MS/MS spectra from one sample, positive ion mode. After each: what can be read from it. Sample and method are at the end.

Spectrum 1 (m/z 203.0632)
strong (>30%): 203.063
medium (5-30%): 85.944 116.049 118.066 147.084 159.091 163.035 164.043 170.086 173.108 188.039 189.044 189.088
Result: The ion is C11H11N2S+. A better scan would help confirm this. Observed at 12.1 min.

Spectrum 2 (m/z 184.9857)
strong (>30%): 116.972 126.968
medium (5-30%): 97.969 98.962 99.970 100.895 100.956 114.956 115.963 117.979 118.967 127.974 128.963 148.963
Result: Likely inorganic or metal-containing ion. Confidence 0.80. Observed at 12.2 min.

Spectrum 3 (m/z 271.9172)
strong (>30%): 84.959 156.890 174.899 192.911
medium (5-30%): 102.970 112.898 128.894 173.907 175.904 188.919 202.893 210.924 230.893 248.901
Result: Likely inorganic or metal-containing ion. Confidence 0.80. Observed at 12.4 min.

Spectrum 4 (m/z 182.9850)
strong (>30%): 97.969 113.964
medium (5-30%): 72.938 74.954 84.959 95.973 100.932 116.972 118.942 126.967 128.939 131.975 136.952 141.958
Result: Likely inorganic or metal-containing ion. Confidence 0.80. Observed at 12.4 min.

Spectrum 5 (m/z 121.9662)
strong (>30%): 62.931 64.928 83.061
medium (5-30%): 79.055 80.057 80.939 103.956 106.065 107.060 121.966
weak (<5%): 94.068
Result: Likely inorganic or metal-containing ion. Confidence 0.80. Observed at 12.1 min.

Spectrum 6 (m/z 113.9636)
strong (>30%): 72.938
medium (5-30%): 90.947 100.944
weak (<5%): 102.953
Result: Likely inorganic or metal-containing ion. Confidence 0.80. Observed at 12.4 min.

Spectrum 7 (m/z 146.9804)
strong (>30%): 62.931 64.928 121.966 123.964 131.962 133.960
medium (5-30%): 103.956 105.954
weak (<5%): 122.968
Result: Likely inorganic or metal-containing ion. Confidence 0.80. Observed at 12.1 min.

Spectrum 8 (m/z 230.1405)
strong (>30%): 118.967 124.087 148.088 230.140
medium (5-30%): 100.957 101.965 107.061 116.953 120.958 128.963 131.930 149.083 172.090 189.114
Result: Best ion formula, uncertain: C12H16N5+. Observed at 12.2 min.

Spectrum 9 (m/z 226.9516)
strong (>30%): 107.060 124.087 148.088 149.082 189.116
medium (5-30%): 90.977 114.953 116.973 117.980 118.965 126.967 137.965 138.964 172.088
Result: Likely inorganic or metal-containing ion. A better scan would help confirm this. Confidence 0.78. Observed at 12.2 min.

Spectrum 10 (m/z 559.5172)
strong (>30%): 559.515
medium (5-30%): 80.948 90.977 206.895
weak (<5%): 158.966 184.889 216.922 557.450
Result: Likely inorganic or metal-containing ion. Confidence 0.80. Observed at 12.1 min.

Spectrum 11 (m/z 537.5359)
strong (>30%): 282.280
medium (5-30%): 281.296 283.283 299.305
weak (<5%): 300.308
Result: [M+H]+ of C34H68N2O2; a weak lead is N-[2-(hexadecanoylamino)ethyl]hexadecanamide, CCCCCCCCCCCCCCCC(=O)NCCNC(=O)CCCCCCCCCCCCCCC or something close to it. Confidence 0.68. Observed at 11.6 min.
Fragment ions: 299.305 C18H39N2O+ | 282.280 C18H36NO+ | 281.296 C18H37N2+
Possible structures for C34H68N2O2 [M+H]+ (probability): N-[2-(hexadecanoylamino)ethyl]hexadecanamide, CCCCCCCCCCCCCCCC(=O)NCCNC(=O)CCCCCCCCCCCCCCC (0.68) | something else (0.32)

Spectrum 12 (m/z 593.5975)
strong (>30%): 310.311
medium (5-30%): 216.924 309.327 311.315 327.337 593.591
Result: [M+H]+ of C38H76N2O2; probably CCCCCCCCCCCCCCCCCC(=O)NCCNC(=O)CCCCCCCCCCCCCCCCC or a near isomer. Confidence 0.75. Observed at 12.1 min.
Fragment ions: 327.337 C20H43N2O+ | 310.311 C20H40NO+ | 309.327 C20H41N2+
Possible structures for C38H76N2O2 [M+H]+ (probability): CCCCCCCCCCCCCCCCCC(=O)NCCNC(=O)CCCCCCCCCCCCCCCCC (0.75) | something else (0.25)

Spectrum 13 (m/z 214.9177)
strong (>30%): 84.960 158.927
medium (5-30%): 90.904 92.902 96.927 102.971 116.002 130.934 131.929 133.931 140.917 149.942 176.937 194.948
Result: Likely inorganic or metal-containing ion. Confidence 0.80. Observed at 12.3 min.

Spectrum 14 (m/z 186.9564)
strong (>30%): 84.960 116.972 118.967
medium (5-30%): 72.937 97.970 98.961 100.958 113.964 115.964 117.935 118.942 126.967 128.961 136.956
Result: Likely inorganic or metal-containing ion. Confidence 0.80. Observed at 12.4 min.

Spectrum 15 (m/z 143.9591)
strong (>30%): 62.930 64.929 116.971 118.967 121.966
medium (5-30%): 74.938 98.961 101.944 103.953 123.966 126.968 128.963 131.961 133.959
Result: Likely inorganic or metal-containing ion. Confidence 0.80. Observed at 12.2 min.

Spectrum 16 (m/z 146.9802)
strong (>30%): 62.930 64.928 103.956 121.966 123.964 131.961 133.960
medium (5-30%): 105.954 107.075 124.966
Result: Likely inorganic or metal-containing ion. Confidence 0.80. Observed at 11.5 min.

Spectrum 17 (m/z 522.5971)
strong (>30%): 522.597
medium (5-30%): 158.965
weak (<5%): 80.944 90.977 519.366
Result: Best ion formula, uncertain: C36H76N+. Observed at 12.0 min.

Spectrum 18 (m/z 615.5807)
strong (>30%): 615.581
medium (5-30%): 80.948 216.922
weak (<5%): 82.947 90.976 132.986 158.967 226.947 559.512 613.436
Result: The ion is C38H76N2NaO2+. This ion alone may not settle the call. Observed at 12.0 min.

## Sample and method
Sample origin: Acinonyx jubatus
Instrument: maXis
Preparation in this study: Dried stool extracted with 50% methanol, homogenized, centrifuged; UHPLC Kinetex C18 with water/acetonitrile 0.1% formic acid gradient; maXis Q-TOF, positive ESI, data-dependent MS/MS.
Material: feces
Time: day 6 of diet change
Health: healthy
Study: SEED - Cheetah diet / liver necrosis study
Tags: cheetah, liver, diet, food, fecal
